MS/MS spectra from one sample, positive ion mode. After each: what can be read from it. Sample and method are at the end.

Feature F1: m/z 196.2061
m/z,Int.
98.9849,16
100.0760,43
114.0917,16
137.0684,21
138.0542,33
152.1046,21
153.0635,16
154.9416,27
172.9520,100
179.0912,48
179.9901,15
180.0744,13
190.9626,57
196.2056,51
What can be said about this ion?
Ion formula probably C13H26N+. Retention 0.3 min.

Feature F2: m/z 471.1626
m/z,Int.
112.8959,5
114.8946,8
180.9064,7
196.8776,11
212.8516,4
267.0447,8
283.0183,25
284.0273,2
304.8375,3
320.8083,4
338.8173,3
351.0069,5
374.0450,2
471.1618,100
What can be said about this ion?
Ion formula probably C20H32KO10+. This ion alone may not settle the call. Retention 0.3 min.

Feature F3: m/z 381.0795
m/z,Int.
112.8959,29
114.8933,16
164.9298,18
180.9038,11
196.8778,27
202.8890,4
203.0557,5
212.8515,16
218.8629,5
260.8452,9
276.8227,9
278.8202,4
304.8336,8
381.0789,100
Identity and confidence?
Reads as inorganic or metal-containing ion. A better scan would help confirm this. Estimated probability 0.78. Retention 0.3 min.

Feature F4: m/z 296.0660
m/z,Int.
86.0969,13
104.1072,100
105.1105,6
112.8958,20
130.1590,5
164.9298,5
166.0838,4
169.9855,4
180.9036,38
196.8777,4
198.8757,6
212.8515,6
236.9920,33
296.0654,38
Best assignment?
[M+K]+ of C8H20NO6P, probably Glycero-3-phosphocholine, C[N+](C)(C)CCOP(=O)([O-])OCC(O)CO. Likely class: Glycerophospholipids. Estimated probability 0.88. Retention 0.3 min.
Peak formulas, by exact mass: 296.0654 = C8H20KNO6P+ (precursor); 236.9920 = C5H11KO6P+ (loss of C3H9N); 104.1072 = C5H14NO+ choline; 86.0969 = C5H12N+
Candidates for C8H20NO6P [M+K]+, with the chance of each: Glycero-3-phosphocholine, C[N+](C)(C)CCOP(=O)([O-])OCC(O)CO 88%; none of these 12%

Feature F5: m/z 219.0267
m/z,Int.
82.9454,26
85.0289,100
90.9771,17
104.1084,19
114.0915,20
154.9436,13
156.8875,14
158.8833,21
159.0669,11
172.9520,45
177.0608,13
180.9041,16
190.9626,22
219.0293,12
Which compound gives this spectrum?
By mass alone: 85.0289 C4H5O2+. Retention 0.3 min.

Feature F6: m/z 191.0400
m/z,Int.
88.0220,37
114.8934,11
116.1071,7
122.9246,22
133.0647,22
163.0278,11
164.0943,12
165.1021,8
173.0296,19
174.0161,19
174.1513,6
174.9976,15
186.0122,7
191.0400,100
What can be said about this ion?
Losses from the precursor: H2O to 173.0296. Retention 0.3 min.

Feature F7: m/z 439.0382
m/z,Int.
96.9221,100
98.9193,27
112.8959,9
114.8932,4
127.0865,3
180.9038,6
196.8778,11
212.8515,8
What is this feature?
Reads as inorganic or metal-containing ion. A better scan would help confirm this. Estimated probability 0.76. Retention 0.3 min.

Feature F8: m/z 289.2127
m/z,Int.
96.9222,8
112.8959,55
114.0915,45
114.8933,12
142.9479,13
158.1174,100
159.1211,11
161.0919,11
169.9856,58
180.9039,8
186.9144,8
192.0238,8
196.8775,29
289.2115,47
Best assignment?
Ion C14H29N2O4+, likely [M+H]+ of C14H28N2O4; structure open. Retention 0.3 min.

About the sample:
Source: Homo sapiens
MS platform: Q Exactive
Study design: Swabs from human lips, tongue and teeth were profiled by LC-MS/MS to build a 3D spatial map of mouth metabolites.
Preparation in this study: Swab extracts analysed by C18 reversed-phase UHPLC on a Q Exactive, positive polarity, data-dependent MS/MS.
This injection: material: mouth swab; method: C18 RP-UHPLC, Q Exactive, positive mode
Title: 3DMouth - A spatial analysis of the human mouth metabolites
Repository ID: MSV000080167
